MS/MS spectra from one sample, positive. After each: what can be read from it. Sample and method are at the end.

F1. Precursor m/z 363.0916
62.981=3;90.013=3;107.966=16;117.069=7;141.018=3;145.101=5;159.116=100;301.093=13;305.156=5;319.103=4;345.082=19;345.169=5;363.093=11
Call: Small ions: 159.116 C12H15+, 117.069 C9H9+. Formula: undetermined. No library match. Elutes at 12.2 min.

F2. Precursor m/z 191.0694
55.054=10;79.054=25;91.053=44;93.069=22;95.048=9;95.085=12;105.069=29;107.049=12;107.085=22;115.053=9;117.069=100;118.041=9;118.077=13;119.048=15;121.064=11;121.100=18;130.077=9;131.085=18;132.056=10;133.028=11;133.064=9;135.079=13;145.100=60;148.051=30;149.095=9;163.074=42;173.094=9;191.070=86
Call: [M+H-H2O]+ of C11H12O4; a weak lead is 3,4-Dimethoxycinnamic acid, COc1ccc(C=CC(=O)O)cc1OC or something close to it. Elutes at 12.2 min.
Ranked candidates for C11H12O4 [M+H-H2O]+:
- 3,4-Dimethoxycinnamic acid, COc1ccc(C=CC(=O)O)cc1OC, p=0.46
- something else, p=0.54
Peaks:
- 55.054: C4H7+
- 79.054: C6H7+
- 91.053: C7H7+
- 93.069: C7H9+ (loss of C4H2O3)
- 95.048: C6H7O+ (loss of C5H4O2)
- 105.069: C8H9+ (loss of C3H2O3)
- 107.049: C7H7O+ (loss of C4H4O2)
- 107.085: C8H11+ (loss of C3O3)
- 115.053: C9H7+ (loss of C2H4O3)
- 117.069: C9H9+ (loss of C2H2O3)
- 118.077: C9H10+•
- 119.048: C8H7O+ (loss of C3H4O2)
- 121.064: C8H9O+ (loss of C3H2O2)
- 132.056: C9H8O+•
- 133.028: C8H5O2+ (loss of C3H6O)
- 133.064: C9H9O+ (loss of C2H2O2)
- 135.079: C9H11O+ (loss of C2O2)
- 148.051: C9H8O2+•
- 163.074: C10H11O2+ (loss of CO)
- 191.070: precursor

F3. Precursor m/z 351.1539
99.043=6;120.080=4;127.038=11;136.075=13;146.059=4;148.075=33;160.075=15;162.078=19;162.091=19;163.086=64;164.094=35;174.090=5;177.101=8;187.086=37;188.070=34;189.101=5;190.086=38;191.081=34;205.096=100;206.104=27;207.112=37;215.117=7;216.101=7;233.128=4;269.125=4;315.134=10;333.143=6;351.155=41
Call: Ion formula probably C17H23N2O6+. Another ion of the same compound would help confirm this. Elutes at 12.2 min.
Peaks:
- 99.043: C5H7O2+
- 127.038: C6H7O3+
- 136.075: C8H10NO+
- 146.059: C9H8NO+
- 148.075: C9H10NO+
- 160.075: C10H10NO+
- 162.078: C9H10N2O+•
- 162.091: C10H12NO+
- 163.086: C9H11N2O+
- 164.094: C9H12N2O+•
- 174.090: C11H12NO+
- 177.101: C10H13N2O+
- 187.086: C11H11N2O+
- 188.070: C11H10NO2+
- 189.101: C11H13N2O+
- 190.086: C11H12NO2+
- 191.081: C10H11N2O2+
- 205.096: C11H13N2O2+
- 206.104: C11H14N2O2+•
- 207.112: C11H15N2O2+
- 215.117: C13H15N2O+
- 216.101: C13H14NO2+
- 351.155: precursor

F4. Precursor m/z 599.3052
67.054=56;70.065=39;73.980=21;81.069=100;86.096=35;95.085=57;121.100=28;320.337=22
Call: Small ions: 121.100 C9H13+, 95.085 C7H11+, 86.096 C5H12N+, 81.069 C6H9+, 70.065 C4H8N+, 67.054 C5H7+. Tentative formulas, best first: C31H43N4O8+ 0.16. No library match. Elutes at 12.2 min.

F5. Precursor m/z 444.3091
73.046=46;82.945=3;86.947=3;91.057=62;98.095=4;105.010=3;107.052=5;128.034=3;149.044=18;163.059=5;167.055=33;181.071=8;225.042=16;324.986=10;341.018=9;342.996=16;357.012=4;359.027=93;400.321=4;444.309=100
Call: Likely siloxane background ion. Elutes at 12.2 min.

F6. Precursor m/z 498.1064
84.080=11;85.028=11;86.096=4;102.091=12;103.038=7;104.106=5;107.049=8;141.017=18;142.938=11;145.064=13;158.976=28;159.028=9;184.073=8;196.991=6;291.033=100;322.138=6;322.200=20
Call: Small ions: 159.028 C6H7O5+, 141.017 C6H5O4+, 107.049 C7H7O+, 104.106 C5H14NO+, 103.038 C4H7O3+, 102.091 C5H12NO+, 85.028 C4H5O2+, 84.080 C5H10N+. Formula: undetermined. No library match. Elutes at 12.3 min.

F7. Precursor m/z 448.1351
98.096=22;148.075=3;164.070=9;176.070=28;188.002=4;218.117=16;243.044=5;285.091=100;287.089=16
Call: Small ions: 98.096 C6H12N+. Tentative formulas, best first: C23H21F3NO5+ 0.22. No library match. Elutes at 12.3 min.

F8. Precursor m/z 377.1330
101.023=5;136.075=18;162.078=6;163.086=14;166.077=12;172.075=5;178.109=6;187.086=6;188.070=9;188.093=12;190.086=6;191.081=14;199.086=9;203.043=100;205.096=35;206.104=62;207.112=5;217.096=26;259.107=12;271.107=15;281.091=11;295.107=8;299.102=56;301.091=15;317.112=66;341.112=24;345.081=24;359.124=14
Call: C18H21N2O7+; most likely C18H20N2O7 as [M+H]+. No structure assigned. Elutes at 12.3 min.
Peaks:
- 101.023: C4H5O3+
- 136.075: C8H10NO+
- 163.086: C9H11N2O+
- 166.077: C13H10+•
- 172.075: C11H10NO+
- 187.086: C11H11N2O+
- 188.070: C11H10NO2+
- 188.093: C11H12N2O+•
- 190.086: C11H12NO2+
- 191.081: C10H11N2O2+
- 199.086: C12H11N2O+
- 203.043: C10H7N2O3+
- 205.096: C11H13N2O2+
- 206.104: C11H14N2O2+•
- 207.112: C11H15N2O2+
- 217.096: C12H13N2O2+
- 259.107: C14H15N2O3+
- 271.107: C15H15N2O3+
- 281.091: C16H13N2O3+ (loss of C2H8O4)
- 345.081: C17H15NO7+•

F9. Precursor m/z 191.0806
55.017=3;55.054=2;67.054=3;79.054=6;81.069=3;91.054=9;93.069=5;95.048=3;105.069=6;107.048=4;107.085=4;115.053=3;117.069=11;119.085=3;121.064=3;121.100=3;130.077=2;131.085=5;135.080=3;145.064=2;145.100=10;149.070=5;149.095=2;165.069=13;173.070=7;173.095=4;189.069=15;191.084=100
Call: Neutral losses: H2O to 173.070, C2H2O to 149.070. Small ions: 135.080 C9H11O+, 121.064 C8H9O+, 119.085 C9H11+, 117.069 C9H9+, 115.053 C9H7+, 107.085 C8H11+, 107.048 C7H7O+, 105.069 C8H9+, 95.048 C6H7O+, 93.069 C7H9+, 91.054 C7H7+, 81.069 C6H9+, 79.054 C6H7+, 67.054 C5H7+, 55.054 C4H7+, 55.017 C3H3O+. Formula: undetermined. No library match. Elutes at 12.3 min.

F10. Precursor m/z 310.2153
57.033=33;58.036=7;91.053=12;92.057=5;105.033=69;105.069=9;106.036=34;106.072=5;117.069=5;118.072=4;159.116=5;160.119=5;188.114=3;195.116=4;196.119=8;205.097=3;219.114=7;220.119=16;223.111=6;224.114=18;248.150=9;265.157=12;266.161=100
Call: Composition C21H28NO+; not identified further. Some main peaks are unassigned, so the spectrum may be mixed. Elutes at 12.3 min.

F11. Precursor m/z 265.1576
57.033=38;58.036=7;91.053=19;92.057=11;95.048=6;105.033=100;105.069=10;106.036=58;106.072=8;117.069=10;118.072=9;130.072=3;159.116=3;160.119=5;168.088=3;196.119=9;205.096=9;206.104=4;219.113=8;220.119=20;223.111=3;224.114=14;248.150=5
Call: Composition C19H21O+; not identified further. This scan alone may not settle the call. Elutes at 12.3 min.
Ranked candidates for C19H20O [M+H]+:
- 4,4-diphenylhept-6-en-3-one, C=CCC(C(=O)CC)(c1ccccc1)c1ccccc1, p=0.32
- 2-ethyl-1,2-diphenylpent-4-en-1-one, C=CCC(CC)(C(=O)c1ccccc1)c1ccccc1, p=0.06
- something else, p=0.62
Peaks:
- 57.033: C3H5O+
- 91.053: C7H7+
- 95.048: C6H7O+
- 105.033: C7H5O+
- 105.069: C8H9+
- 117.069: C9H9+

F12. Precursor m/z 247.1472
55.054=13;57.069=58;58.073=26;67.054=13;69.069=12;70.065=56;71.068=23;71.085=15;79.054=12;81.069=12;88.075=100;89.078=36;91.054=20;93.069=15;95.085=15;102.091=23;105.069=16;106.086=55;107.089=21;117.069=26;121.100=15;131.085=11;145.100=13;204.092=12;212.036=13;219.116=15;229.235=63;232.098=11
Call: Neutral losses: C2H4 to 219.116. Small ions: 117.069 C9H9+, 106.086 C4H12NO2+, 102.091 C5H12NO+, 95.085 C7H11+, 91.054 C7H7+, 88.075 C4H10NO+, 81.069 C6H9+, 71.085 C5H11+, 70.065 C4H8N+, 69.069 C5H9+, 67.054 C5H7+, 57.069 C4H9+, 55.054 C4H7+. Formula: undetermined. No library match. Elutes at 12.3 min.

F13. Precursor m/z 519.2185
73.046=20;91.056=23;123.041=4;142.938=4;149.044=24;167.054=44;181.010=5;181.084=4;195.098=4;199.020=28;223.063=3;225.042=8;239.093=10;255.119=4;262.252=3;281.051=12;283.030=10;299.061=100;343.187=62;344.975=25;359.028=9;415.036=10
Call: Neutral losses: C6H8O6 to 343.187. Small ions: 149.044 C5H9O5+. Formula: undetermined. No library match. Elutes at 12.3 min.

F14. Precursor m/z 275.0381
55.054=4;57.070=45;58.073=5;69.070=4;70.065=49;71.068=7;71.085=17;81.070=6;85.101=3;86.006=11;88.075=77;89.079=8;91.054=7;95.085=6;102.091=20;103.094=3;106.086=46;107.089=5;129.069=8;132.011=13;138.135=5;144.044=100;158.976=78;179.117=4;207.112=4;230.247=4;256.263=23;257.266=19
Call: Small ions: 129.069 C10H9+, 91.054 C7H7+, 71.085 C5H11+, 70.065 C4H8N+, 57.070 C4H9+. Formula: undetermined. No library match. Elutes at 12.4 min.

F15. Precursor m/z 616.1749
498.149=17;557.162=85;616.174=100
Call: Tentative formulas, best first: C28H30N3O13+ 0.21. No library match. Elutes at 12.4 min.

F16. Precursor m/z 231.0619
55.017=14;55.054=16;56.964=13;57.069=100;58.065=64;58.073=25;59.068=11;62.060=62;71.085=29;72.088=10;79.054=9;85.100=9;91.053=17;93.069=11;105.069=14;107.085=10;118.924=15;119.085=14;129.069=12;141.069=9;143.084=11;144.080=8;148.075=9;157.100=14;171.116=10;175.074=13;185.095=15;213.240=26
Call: Ion formula probably C11H12NaO4+. Elutes at 12.4 min.

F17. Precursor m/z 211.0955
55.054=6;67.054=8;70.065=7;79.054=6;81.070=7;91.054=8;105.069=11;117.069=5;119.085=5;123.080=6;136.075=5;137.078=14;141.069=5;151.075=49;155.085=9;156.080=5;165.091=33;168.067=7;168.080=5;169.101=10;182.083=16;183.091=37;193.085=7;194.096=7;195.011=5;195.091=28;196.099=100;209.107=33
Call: Ion formula probably C11H15O4+. Elutes at 12.4 min.

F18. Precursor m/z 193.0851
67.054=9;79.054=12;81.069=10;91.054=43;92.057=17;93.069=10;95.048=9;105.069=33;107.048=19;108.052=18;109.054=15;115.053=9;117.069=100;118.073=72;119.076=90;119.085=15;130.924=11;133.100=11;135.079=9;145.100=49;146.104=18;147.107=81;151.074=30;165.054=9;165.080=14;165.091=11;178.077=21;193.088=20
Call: Ion formula probably C11H13O3+. Elutes at 12.4 min.

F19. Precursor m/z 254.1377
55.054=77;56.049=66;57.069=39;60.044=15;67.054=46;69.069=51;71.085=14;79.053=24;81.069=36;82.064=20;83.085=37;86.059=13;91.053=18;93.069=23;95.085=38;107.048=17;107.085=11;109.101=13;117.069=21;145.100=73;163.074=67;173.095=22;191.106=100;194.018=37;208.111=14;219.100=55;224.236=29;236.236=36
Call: Ion formula probably C13H20NO4+. Elutes at 12.4 min.
Peaks:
- 55.054: C4H7+
- 56.049: C3H6N+
- 57.069: C4H9+
- 60.044: C2H6NO+
- 67.054: C5H7+
- 69.069: C5H9+
- 71.085: C5H11+
- 79.053: C6H7+
- 81.069: C6H9+
- 82.064: C5H8N+
- 83.085: C6H11+
- 86.059: C4H8NO+
- 91.053: C7H7+
- 93.069: C7H9+
- 95.085: C7H11+
- 107.048: C7H7O+
- 107.085: C8H11+
- 109.101: C8H13+
- 117.069: C9H9+
- 145.100: C11H13+
- 163.074: C10H11O2+ (loss of C3H9NO2)
- 173.095: C12H13O+ (loss of CH7NO3)
- 191.106: C12H15O2+ (loss of CH5NO2)
- 219.100: C13H15O3+ (loss of H2O + NH3)

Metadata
Species: Homo sapiens
Instrument: Orbitrap Fusion Lumos
Group: suite 2 material C
Material: plasma (NIST RM 8231 suite)
Method: C18 HSS T3, positive mode
Extract: cold ethanol protein precipitation
Project: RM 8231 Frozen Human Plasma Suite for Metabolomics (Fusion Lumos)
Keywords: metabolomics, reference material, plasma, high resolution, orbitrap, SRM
